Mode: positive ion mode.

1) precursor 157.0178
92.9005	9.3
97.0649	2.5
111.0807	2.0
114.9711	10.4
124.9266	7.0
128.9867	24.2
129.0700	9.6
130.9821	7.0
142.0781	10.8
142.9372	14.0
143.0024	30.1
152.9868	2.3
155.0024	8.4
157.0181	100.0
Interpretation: Losses from the precursor: C2H4 to 128.9867, C3H6 to 114.9711. RT = 3.1 min

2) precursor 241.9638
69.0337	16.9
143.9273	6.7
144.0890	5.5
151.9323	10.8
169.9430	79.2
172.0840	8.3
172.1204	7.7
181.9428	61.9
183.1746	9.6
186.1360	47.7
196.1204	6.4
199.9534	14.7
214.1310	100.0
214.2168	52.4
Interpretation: Losses from the precursor: C2H2O to 199.9534, C2H4O2 to 181.9428. RT = 3.0 min

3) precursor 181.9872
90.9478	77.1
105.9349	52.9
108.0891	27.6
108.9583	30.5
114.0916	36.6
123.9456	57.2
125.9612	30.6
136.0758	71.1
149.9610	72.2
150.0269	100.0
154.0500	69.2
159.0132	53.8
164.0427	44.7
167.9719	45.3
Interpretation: Likely inorganic or metal-containing ion. This scan alone may not settle the call. Confidence 0.78. RT = 3.3 min

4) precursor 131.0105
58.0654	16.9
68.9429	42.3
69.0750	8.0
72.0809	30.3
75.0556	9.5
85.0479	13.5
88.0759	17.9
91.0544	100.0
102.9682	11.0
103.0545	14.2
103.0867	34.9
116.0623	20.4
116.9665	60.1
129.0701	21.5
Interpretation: Not annotated. RT = 3.2 min

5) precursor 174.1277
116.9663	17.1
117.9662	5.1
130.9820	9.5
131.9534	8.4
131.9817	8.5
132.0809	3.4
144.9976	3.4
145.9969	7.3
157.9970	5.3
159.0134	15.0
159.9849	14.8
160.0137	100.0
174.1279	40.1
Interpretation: Best ion formula, uncertain: C12H16N+. This ion alone may not settle the call. Some main peaks are unassigned, so the spectrum may be mixed. RT = 3.3 min

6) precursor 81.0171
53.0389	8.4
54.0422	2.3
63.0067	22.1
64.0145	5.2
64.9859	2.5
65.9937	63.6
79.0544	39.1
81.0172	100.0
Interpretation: Losses from the precursor: H2O to 63.0067. RT = 3.1 min

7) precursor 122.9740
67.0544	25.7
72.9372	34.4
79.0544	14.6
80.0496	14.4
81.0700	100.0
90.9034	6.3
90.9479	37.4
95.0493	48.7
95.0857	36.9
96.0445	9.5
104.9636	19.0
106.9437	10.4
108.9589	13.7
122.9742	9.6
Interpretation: Losses from the precursor: H2O to 104.9636, CH4O to 90.9479. RT = 3.1 min

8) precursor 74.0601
56.0498	100.0 [C3H6N+ (H2O lost)]
57.0338	4.2 [C3H5O+ (NH3 lost)]
57.0701	11.3
74.0602	94.3 [C3H8NO+ (precursor)]
Interpretation: Ion C3H8NO+, likely [M+H]+ of C3H7NO; structure open. Confidence 0.92. RT = 3.0 min.
Structure candidates for C3H7NO [M+H]+, most likely first: Aminoacetone, CC(=O)CN, p=28%; other, p=72%

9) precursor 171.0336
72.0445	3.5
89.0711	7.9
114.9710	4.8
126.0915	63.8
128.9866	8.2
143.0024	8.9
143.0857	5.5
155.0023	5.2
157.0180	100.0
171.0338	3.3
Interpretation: Likely calcium adduct ion: CaC7H10NNa+. Confidence 0.72. RT = 3.1 min

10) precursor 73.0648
53.0389	3.9
55.0545	100.0 [C4H7+ (H2O lost)]
58.0416	4.2
73.0649	56.5 [C4H9O+ (precursor)]
Interpretation: Ion C4H9O+, likely [M+H]+ of C4H8O; structure open. Likely class: Organooxygen compounds. Confidence 0.95. RT = 3.1 min.
Structure candidates for C4H8O [M+H]+, most likely first: Butanone, CCC(C)=O, p=47%; 2-methylpropanal, CC(C)C=O, p=11%; other, p=42%

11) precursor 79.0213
61.0108	21.7 [C2H5S+ (H2O lost)]
62.0186	5.3
62.9901	2.3
63.9979	62.9
79.0212	100.0 [C2H7OS+ (precursor)]
Interpretation: Dimethyl sulfoxide, C[S+](C)[O-]; C2H6OS, [M+H]+. No standard was run. Confidence 0.90. RT = 3.3 min.
Structure candidates for C2H6OS [M+H]+, most likely first: Dimethyl sulfoxide, C[S+](C)[O-], p=90%; other, p=10%

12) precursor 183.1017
57.0702	33.2 [C4H9+ (C6H6O3 lost)]
81.0701	29.3 [C6H9+ (C4H6O3 lost)]
95.0857	36.5 [C7H11+ (C3H4O3 lost)]
99.0443	33.0 [C5H7O2+ (C5H8O lost)]
105.0336	36.3 [C7H5O+ (C3H10O2 lost)]
109.1015	33.2 [C8H13+ (C2H2O3 lost)]
123.0807	58.2 [C8H11O+ (C2H4O2 lost)]
130.9821	33.8
132.9585	57.3
137.0964	49.7 [C9H13O+ (CH2O2 lost)]
165.0402	32.1
165.0913	49.8 [C10H13O2+ (H2O lost)]
169.0350	57.4
183.1022	100.0 [C10H15O3+ (precursor)]
Interpretation: Ion C10H15O3+, likely [M+H]+ of C10H14O3; structure open. Confidence 0.72. RT = 3.0 min

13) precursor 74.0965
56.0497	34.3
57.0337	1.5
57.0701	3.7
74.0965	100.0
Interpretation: Best ion formula, uncertain: C4H12N+. RT = 3.2 min

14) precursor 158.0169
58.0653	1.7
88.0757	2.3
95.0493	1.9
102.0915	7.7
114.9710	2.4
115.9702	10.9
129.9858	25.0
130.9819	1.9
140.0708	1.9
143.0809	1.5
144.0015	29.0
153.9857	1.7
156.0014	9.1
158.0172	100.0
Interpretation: Likely metal adduct ion. Confidence 0.65. RT = 3.2 min

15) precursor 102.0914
56.0497	21.8 [C3H6N+ (C2H6O lost)]
58.0653	18.3 [C3H8N+ (C2H4O lost)]
72.0809	4.6 [C4H10N+ (CH2O lost)]
74.0237	100.0
74.0601	55.6 [C3H8NO+ (C2H4 lost)]
74.0965	29.8 [C4H12N+ (CO lost)]
84.0445	24.0
85.0285	8.3
102.0915	54.8 [C5H12NO+ (precursor)]
Interpretation: Composition C5H12NO+; not identified further. Confidence 1.00. RT = 3.2 min

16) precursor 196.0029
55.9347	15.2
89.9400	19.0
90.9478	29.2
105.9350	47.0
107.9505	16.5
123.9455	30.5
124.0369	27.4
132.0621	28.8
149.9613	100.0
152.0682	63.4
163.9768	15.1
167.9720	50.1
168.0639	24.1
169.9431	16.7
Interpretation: Likely iron adduct ion: FeC4H12O5+. Confidence 0.97. RT = 3.1 min

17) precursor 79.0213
61.0108	21.7 [C2H5S+ (H2O lost)]
62.0187	5.4
62.9901	2.4
63.9979	62.9
79.0213	100.0 [C2H7OS+ (precursor)]
Interpretation: Dimethyl sulfoxide, C[S+](C)[O-]; C2H6OS, [M+H]+. No standard was run. Confidence 0.90. RT = 3.1 min.
Structure candidates for C2H6OS [M+H]+, most likely first: Dimethyl sulfoxide, C[S+](C)[O-], p=90%; other, p=10%

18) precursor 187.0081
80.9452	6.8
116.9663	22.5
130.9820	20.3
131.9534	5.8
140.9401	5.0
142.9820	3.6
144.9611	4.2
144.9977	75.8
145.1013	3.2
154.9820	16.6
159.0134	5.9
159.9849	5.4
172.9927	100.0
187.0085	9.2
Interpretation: Losses from the precursor: CH4O to 154.9820, C2H2O to 144.9977. RT = 3.1 min

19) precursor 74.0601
56.0497	48.9 [C3H6N+ (H2O lost)]
57.0338	2.0 [C3H5O+ (NH3 lost)]
57.0702	6.1
74.0601	100.0 [C3H8NO+ (precursor)]
Interpretation: Ion C3H8NO+, likely [M+H]+ of C3H7NO; structure open. Confidence 0.92. RT = 3.2 min.
Structure candidates for C3H7NO [M+H]+, most likely first: Aminoacetone, CC(=O)CN, p=28%; other, p=72%

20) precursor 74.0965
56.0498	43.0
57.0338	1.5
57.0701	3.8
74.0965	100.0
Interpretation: Best ion formula, uncertain: C4H12N+. RT = 3.0 min

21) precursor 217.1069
83.0493	5.6 [C5H7O+ (C5H10O4 lost)]
83.0856	5.3 [C6H11+ (C4H6O5 lost)]
85.0649	5.4 [C5H9O+ (C5H8O4 lost)]
101.0598	5.4 [C5H9O2+ (C5H8O3 lost)]
111.0442	23.9 [C6H7O2+ (C4H10O3 lost)]
129.0547	6.7 [C6H9O3+ (C4H8O2 lost)]
155.0704	100.0 [C8H11O3+ (C2H6O2 lost)]
170.9141	9.5
173.0810	25.1 [C8H13O4+ (C2H4O lost)]
184.9299	5.6
188.9248	33.7
199.0970	5.2 [C10H15O4+ (H2O lost)]
202.9405	13.8
217.1071	59.3 [C10H17O5+ (precursor)]
Interpretation: Ion C10H17O5+, likely [M+H]+ of C10H16O5; structure open. Confidence 0.79. RT = 3.2 min.
Structure candidates, most likely first: Lactone G (AA-DEG), O=C1CCCCC(=O)OCCOCCO1 as [M+H]+, p=21%; bis(2-hydroxyethyl) hexanedioate, O=C(CCCCC(=O)OCCO)OCCO as [M+H-H2O]+, p=6%; other, p=73%

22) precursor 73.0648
53.0389	3.0
55.0545	100.0 [C4H7+ (H2O lost)]
58.0415	3.4
73.0649	57.6 [C4H9O+ (precursor)]
Interpretation: Ion C4H9O+, likely [M+H]+ of C4H8O; structure open. Likely class: Organooxygen compounds. Confidence 0.95. RT = 3.2 min.
Structure candidates for C4H8O [M+H]+, most likely first: Butanone, CCC(C)=O, p=47%; 2-methylpropanal, CC(C)C=O, p=11%; other, p=42%

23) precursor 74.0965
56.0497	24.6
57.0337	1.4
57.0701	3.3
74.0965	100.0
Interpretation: Best ion formula, uncertain: C4H12N+. RT = 3.3 min

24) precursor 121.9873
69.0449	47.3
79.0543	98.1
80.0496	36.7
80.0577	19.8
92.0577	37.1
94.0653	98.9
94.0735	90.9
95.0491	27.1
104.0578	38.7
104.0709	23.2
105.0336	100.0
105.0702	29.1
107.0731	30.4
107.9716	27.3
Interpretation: No annotation. RT = 3.0 min

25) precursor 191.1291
94.0653	10.6 [C6H8N+ (C4H7N3 lost)]
95.0606	4.1 [C5H7N2+ (C5H8N2 lost)]
97.0762	3.5 [C5H9N2+ (C5H6N2 lost)]
111.0919	14.8 [C6H11N2+ (C4H4N2 lost)]
117.0701	5.6
121.0762	36.0 [C7H9N2+ (C3H6N2 lost)]
121.1013	4.0
131.0855	3.2
135.1171	7.2
161.1328	4.3
163.0754	3.3
163.1118	2.7
164.1185	10.3 [C9H14N3+ (HCN lost)]
191.1292	100.0 [C10H15N4+ (precursor)]
Interpretation: Best ion formula, uncertain: C10H15N4+. Confidence 0.78. RT = 3.0 min

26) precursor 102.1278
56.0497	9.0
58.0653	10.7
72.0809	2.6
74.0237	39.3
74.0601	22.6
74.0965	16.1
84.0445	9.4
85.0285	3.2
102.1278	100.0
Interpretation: Ion C6H16N+, likely [M+H]+ of C6H15N; structure open. RT = 3.0 min

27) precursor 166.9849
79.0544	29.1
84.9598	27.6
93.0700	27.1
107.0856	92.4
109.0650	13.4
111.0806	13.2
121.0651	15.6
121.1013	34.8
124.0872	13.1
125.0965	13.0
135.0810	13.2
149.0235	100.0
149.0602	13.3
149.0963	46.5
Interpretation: No annotation. RT = 3.3 min

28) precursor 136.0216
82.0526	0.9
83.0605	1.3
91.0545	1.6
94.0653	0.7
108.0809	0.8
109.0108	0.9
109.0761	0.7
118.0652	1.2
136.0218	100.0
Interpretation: Best ion formula, uncertain: C7H6NS+. RT = 3.1 min

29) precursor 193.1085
95.0856	3.5
116.9633	3.4
123.1169	2.8
124.0871	3.0
133.1014	3.6
147.1170	3.5
148.9897	6.1
151.0980	84.3 [C7H11N4+ (C2H2O lost)]
164.9847	29.2
175.0980	92.9 [C9H11N4+ (H2O lost)]
175.1483	3.5
193.1086	100.0 [C9H13N4O+ (precursor)]
Interpretation: Ion C9H13N4O+, likely [M+H]+ of C9H12N4O; structure open. Confidence 0.77. RT = 3.3 min

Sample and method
Acquired on: Q Exactive HF
Study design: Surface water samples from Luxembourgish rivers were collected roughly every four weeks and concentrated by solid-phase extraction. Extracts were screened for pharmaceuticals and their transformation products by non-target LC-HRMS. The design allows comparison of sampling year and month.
Method: LC-HRMS Q Exactive HF, positive mode
Material: river surface water
Extract: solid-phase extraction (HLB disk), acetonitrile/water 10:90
Setting: river, Luxembourg monitoring
Data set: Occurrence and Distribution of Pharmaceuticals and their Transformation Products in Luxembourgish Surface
